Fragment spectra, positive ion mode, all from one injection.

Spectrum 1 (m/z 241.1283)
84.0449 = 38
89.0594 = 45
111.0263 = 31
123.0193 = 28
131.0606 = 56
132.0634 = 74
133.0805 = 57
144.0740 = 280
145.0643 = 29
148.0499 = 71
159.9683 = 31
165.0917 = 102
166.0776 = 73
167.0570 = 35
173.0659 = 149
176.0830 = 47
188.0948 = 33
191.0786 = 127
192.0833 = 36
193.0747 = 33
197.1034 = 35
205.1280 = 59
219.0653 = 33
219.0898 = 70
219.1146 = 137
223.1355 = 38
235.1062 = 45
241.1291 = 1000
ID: Precursor loses C5H8 to 173.0659. Low-mass fragments fit 165.0917 C10H13O2+, 89.0594 C4H9O2+, 84.0449 C4H6NO+. Commonly read as 89.0594 (polyethylene glycol unit), though other structures fit. Retention 170 s.

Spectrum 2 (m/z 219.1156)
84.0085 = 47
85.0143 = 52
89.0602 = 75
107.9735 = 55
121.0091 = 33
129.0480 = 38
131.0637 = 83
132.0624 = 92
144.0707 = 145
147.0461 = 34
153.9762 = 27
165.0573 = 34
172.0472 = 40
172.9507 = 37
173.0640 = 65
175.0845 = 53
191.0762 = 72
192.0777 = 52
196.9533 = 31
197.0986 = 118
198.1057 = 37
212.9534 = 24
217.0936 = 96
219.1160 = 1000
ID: Low-mass fragments fit 89.0602 C4H9O2+. Commonly read as 89.0602 (polyethylene glycol unit), though other structures fit. Retention 165 s.

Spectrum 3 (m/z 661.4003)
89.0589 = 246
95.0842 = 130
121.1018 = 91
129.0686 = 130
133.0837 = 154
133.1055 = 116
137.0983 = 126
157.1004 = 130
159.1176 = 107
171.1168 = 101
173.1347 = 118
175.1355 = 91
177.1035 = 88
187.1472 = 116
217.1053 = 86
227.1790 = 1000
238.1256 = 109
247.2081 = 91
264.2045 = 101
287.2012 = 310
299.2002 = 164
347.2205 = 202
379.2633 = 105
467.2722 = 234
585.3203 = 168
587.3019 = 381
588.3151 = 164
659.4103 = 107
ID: Low-mass fragments fit 171.1168 C13H15+, 157.1004 C12H13+, 121.1018 C9H13+, 89.0589 C4H9O2+. Commonly read as 89.0589 (polyethylene glycol unit), though other structures fit. Retention 350 s.

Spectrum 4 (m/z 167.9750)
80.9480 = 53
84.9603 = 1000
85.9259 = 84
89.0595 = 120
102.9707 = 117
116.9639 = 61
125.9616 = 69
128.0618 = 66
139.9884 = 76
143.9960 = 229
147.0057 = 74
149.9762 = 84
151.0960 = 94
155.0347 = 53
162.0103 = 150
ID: Reads as inorganic or metal-containing ion. Retention 36 s.

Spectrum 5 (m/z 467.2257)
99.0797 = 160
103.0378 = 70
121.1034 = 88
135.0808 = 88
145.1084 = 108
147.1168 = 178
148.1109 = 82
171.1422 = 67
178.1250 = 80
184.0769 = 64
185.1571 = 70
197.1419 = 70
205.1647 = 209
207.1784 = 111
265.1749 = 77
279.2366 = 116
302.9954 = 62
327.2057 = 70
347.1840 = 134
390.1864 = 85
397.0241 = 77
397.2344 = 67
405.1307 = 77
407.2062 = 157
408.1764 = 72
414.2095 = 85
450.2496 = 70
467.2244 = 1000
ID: Low-mass fragments fit 147.1168 C11H15+, 135.0808 C9H11O+, 103.0378 C4H7O3+. Retention 322 s.

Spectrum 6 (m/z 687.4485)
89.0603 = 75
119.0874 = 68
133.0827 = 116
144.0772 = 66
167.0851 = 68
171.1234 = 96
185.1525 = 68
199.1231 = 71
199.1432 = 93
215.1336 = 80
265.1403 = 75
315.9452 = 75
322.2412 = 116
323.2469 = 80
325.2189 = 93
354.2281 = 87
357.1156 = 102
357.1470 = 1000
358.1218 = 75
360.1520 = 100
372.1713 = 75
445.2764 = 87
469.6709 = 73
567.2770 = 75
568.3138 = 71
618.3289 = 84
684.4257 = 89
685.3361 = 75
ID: Low-mass fragments fit 89.0603 C4H9O2+. Retention 323 s.

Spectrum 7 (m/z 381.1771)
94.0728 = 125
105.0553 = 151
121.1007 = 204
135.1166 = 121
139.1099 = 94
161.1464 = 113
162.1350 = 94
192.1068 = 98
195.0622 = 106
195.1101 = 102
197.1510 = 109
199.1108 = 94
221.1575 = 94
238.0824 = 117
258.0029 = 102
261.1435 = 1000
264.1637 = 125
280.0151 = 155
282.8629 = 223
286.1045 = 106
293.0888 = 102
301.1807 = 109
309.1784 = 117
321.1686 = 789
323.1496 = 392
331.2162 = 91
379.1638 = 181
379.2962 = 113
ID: Low-mass fragments fit 135.1166 C10H15+, 121.1007 C9H13+, 105.0553 C4H9O3+. Retention 286 s.

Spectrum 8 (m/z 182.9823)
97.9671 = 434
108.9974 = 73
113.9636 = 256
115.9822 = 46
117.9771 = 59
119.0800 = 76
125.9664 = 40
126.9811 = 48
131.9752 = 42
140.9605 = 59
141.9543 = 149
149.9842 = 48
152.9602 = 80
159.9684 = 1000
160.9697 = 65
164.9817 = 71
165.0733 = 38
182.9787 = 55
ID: Reads as inorganic or metal-containing ion. Retention 42 s.

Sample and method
Sample origin: Homo sapiens
Mass spectrometer: maXis
Study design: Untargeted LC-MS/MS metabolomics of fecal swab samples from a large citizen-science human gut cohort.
Material: feces
Extract: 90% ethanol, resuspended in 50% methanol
Clinical group: unhealthy (not otherwise specified)
Project: AmericanGut3K dataset
Keywords: Fecal
